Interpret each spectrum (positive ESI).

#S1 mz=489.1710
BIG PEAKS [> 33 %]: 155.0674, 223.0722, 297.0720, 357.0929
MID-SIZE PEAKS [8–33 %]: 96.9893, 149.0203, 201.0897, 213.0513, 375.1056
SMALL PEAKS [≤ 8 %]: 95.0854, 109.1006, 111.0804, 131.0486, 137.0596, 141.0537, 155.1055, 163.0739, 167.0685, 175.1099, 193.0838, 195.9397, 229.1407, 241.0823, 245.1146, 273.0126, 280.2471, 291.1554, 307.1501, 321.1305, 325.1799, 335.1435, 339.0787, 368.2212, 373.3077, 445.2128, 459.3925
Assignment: Ranked ion formulas (unconfirmed): C23H30NaO10+ (score 0.29, explains 87%). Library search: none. Retention 451 s.

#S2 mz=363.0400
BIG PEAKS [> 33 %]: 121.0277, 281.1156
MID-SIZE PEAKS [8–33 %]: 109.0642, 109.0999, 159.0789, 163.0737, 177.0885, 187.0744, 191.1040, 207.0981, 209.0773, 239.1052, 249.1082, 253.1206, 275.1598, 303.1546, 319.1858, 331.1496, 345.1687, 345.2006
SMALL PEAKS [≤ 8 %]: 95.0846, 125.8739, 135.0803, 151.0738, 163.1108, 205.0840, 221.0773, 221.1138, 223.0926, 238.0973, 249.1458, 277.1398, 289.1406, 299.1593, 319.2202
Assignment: By mass alone: 135.0803 C9H11O+, 121.0277 C7H5O2+, 109.0642 C7H9O+. No confident formula. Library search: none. Retention 453 s.

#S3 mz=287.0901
BIG PEAKS [> 33 %]: 287.0902 [C16H15O5+ precursor]
MID-SIZE PEAKS [8–33 %]: 147.0436 [C9H7O2+], 167.0334 [C8H7O4+], 183.0283 [C8H7O5+]
SMALL PEAKS [≤ 8 %]: 131.0487 [C9H7O+], 148.0471, 185.0439 [C8H9O5+], 186.0152, 241.1940, 245.0804
Assignment: [M+H]+ of C16H14O5; best candidate, uncertain: Sakuranetin, COc1cc(O)c2c(c1)OC(c1ccc(O)cc1)CC2=O. Likely class: Flavonoids. Retention 459 s.
Possible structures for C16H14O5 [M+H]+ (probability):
Sakuranetin, COc1cc(O)c2c(c1)OC(c1ccc(O)cc1)CC2=O (0.67)
none of these (0.33)

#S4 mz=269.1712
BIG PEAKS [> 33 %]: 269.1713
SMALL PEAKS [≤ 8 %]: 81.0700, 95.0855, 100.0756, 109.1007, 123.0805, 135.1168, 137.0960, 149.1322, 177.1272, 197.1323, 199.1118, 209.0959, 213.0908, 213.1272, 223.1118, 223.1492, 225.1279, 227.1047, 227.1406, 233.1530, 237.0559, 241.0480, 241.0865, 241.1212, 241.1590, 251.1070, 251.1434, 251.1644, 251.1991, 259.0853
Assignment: Best ion formula, uncertain: C13H26NaO4+. The call may need more than this one scan. Retention 462 s.

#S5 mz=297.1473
BIG PEAKS [> 33 %]: 107.0486 [C7H7O+], 121.0642 [C8H9O+], 203.1059 [C13H15O2+ (loss of C6H6O)], 297.1473 [C19H21O3+ precursor]
MID-SIZE PEAKS [8–33 %]: 135.0798 [C9H11O+], 137.0593 [C8H9O2+], 155.1060 [C9H15O2+], 247.1682, 279.0996, 282.0511
SMALL PEAKS [≤ 8 %]: 95.0851 [C7H11+], 109.1008, 133.1009, 149.0959 [C10H13O+], 151.0751 [C9H11O2+], 151.1104 [C10H15O+], 171.0803, 173.0957 [C12H13O+], 177.0904, 191.1050 [C12H15O2+], 201.1481, 209.1155, 225.1589, 237.0919, 251.1061 [C17H15O2+ (loss of C2H6O)], 251.1794, 254.0938, 255.1008 [C16H15O3+ (loss of C3H6)], 257.0788, 261.1472, 261.1852, 265.0857, 265.1784, 269.1164 [C17H17O3+ (loss of C2H4)], 269.1532, 279.1952
Assignment: C19H21O3+; most likely C19H20O3 as [M+H]+. No structure assigned. Retention 463 s.

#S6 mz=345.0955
BIG PEAKS [> 33 %]: 345.0952 [C18H17O7+ precursor]
MID-SIZE PEAKS [8–33 %]: 315.0486 [C16H11O7+ (loss of C2H6)], 330.0719 [C17H14O7+•]
SMALL PEAKS [≤ 8 %]: 301.0699
Assignment: C18H17O7+; most likely C18H16O7 as [M+H]+. No structure assigned. Likely class: Flavonoids. Retention 467 s.
Possible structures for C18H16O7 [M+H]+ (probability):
Cirsilineol, COc1cc(-c2cc(=O)c3c(O)c(OC)c(OC)cc3o2)ccc1O (0.30)
Eupatorin, COc1ccc(-c2cc(=O)c3c(O)c(OC)c(OC)cc3o2)cc1O (0.11)
Xanthomicrol, COc1c(OC)c(O)c2c(=O)cc(-c3ccc(O)cc3)oc2c1OC (0.08)
none of these (0.51)

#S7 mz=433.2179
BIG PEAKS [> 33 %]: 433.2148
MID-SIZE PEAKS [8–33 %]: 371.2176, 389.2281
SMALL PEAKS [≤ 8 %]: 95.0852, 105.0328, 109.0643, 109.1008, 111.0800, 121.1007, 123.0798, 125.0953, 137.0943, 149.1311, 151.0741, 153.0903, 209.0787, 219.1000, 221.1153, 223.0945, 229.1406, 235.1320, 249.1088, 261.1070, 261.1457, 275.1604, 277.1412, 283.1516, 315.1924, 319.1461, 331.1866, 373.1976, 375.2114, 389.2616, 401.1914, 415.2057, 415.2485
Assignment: Losses from the precursor: CO2 to 389.2281. Ranked ion formulas (unconfirmed): C22H34NaO7+ (score 0.67, explains 77%). The first would be C22H34O7 as [M+Na]+. Assuming C22H34NaO7+: fragments: 389.2281 C21H34NaO5+, 373.1976 C20H30NaO5+, 371.2176 C21H32NaO4+, 331.1866 C18H28NaO4+, 275.1604 C15H24NaO3+, 249.1088 C12H18NaO4+, 153.0903 C9H13O2+, 109.1008 C8H13+. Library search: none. Retention 486 s.

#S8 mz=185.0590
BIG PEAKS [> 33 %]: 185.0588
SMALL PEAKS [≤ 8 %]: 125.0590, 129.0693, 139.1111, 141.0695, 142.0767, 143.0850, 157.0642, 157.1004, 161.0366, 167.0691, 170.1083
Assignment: The ion is C12H9O2+. Retention 491 s.

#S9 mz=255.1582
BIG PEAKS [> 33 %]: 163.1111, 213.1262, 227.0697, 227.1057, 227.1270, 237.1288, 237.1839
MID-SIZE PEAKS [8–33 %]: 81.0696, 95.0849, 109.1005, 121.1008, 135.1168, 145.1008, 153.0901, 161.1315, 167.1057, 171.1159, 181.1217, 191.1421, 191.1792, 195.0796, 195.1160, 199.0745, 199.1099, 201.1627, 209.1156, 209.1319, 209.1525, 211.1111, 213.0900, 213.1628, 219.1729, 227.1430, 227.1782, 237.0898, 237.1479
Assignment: The ion is C14H23O4+. A better scan would help confirm this. Retention 492 s.

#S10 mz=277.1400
BIG PEAKS [> 33 %]: 277.1422 [C14H22NaO4+ precursor]
MID-SIZE PEAKS [8–33 %]: 219.0986 [C11H16NaO3+ (loss of C3H6O)], 259.1677
SMALL PEAKS [≤ 8 %]: 95.0850 [C7H11+], 107.0850 [C8H11+], 121.1007 [C9H13+], 123.0433 [C7H7O2+], 123.0796 [C8H11O+], 123.1159 [C9H15+], 135.0791 [C9H11O+], 135.1163 [C10H15+], 137.0948 [C9H13O+], 147.1157 [C11H15+], 149.0220, 149.0962 [C10H13O+], 149.1311 [C11H17+], 161.1315 [C12H17+], 163.1107 [C11H15O+], 165.0901 [C10H13O2+], 185.1311 [C14H17+ (loss of H5NaO4)], 189.1266 [C13H17O+ (loss of CH5NaO3)], 203.1060 [C13H15O2+ (loss of CH7NaO2)], 203.1417 [C14H19O+ (loss of H3NaO3)], 207.1012 [C12H15O3+ (loss of C2H7NaO)], 217.0847, 217.1212 [C14H17O2+ (loss of H5NaO2)], 217.1576, 217.1935, 231.1369, 231.1728, 235.1681, 245.1168, 249.0885, 249.1289, 259.1312, 259.2062
Assignment: Best ion formula, uncertain: C14H22NaO4+. The call may need more than this one scan. Retention 493 s.

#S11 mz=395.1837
BIG PEAKS [> 33 %]: 121.0279 [C7H5O2+]
SMALL PEAKS [≤ 8 %]: 109.1005, 121.1005, 181.0470, 207.0990, 229.1400, 237.1089, 257.1334, 317.2098, 333.2393, 335.1821, 335.2194, 359.1821, 363.1756, 363.2129, 377.2312, 383.9962
Assignment: Best ion formula, uncertain: C24H27O5+. Retention 494 s.
Possible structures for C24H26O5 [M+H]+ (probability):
(2-oxochromen-7-yl) 4-octoxybenzoate, CCCCCCCCOc1ccc(C(=O)Oc2ccc3ccc(=O)oc3c2)cc1 (0.19)
(2-oxochromen-6-yl) 4-octoxybenzoate, CCCCCCCCOc1ccc(C(=O)Oc2ccc3oc(=O)ccc3c2)cc1 (0.05)
none of these (0.76)

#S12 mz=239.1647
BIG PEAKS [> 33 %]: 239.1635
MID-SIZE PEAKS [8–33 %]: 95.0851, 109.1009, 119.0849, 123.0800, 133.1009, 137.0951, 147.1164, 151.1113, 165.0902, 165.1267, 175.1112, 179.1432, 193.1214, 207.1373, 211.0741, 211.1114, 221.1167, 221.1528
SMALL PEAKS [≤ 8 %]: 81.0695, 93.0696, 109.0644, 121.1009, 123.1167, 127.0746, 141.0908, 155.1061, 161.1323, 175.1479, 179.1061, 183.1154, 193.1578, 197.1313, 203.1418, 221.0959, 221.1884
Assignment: Losses from the precursor: C2H4O2 to 179.1432, CH2O2 + H2O to 175.1479. By mass alone: 165.1267 C11H17O+, 161.1323 C12H17+, 155.1061 C9H15O2+, 151.1113 C10H15O+, 147.1164 C11H15+, 141.0908 C8H13O2+, 133.1009 C10H13+, 127.0746 C7H11O2+, 123.1167 C9H15+, 123.0800 C8H11O+, 121.1009 C9H13+, 119.0849 C9H11+, 109.1009 C8H13+, 109.0644 C7H9O+, 95.0851 C7H11+, 93.0696 C7H9+, 81.0695 C6H9+. No confident formula. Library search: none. Retention 501 s.

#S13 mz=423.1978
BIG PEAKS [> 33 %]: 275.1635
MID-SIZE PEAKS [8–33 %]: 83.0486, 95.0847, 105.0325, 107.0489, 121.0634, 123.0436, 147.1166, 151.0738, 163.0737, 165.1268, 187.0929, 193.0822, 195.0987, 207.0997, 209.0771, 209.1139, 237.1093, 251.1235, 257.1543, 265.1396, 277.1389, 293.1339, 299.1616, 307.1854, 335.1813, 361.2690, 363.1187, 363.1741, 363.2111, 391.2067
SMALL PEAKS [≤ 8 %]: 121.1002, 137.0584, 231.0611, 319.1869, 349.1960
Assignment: By mass alone: 165.1268 C11H17O+, 147.1166 C11H15+, 123.0436 C7H7O2+, 107.0489 C7H7O+, 95.0847 C7H11+, 83.0486 C5H7O+. No confident formula. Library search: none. Retention 503 s.

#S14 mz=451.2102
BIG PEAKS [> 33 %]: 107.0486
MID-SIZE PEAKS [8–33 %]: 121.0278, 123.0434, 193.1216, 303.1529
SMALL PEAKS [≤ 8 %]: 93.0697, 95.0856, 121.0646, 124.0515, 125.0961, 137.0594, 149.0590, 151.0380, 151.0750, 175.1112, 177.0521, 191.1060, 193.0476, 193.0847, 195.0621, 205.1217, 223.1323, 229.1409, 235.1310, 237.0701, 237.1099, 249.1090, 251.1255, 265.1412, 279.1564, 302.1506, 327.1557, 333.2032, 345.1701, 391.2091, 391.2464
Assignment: By mass alone: 123.0434 C7H7O2+, 107.0486 C7H7O+. No confident formula. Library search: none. Retention 504 s.

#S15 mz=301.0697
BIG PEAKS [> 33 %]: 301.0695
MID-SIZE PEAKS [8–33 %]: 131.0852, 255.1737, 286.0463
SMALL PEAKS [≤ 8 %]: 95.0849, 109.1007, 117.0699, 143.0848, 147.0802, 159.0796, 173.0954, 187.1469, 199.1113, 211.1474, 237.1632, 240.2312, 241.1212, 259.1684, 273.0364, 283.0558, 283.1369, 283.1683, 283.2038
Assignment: Best ion formula, uncertain: C16H13O6+. Retention 504 s.

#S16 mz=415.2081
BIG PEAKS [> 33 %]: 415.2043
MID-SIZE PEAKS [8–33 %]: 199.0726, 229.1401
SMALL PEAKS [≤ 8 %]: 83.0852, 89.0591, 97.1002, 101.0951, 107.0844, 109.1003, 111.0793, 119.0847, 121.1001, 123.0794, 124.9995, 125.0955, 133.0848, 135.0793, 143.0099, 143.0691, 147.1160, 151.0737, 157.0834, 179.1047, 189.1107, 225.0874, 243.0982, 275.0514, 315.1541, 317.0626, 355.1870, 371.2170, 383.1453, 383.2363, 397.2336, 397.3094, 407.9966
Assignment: Losses from the precursor: C2H4O2 to 355.1870. By mass alone: 147.1160 C11H15+, 125.0955 C8H13O+, 119.0847 C9H11+, 89.0591 C4H9O2+, 83.0852 C6H11+. Ranked ion formulas (unconfirmed): C22H32NaO6+ (score 0.09, explains 56%). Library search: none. Retention 505 s.

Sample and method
Source given for the study: environmental samples
Acquired on: LTQ Orbitrap Elite
Study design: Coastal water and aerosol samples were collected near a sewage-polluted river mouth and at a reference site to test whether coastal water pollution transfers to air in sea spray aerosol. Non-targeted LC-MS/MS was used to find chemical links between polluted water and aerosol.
Sample metadata: material: sea spray aerosol on filter
Title: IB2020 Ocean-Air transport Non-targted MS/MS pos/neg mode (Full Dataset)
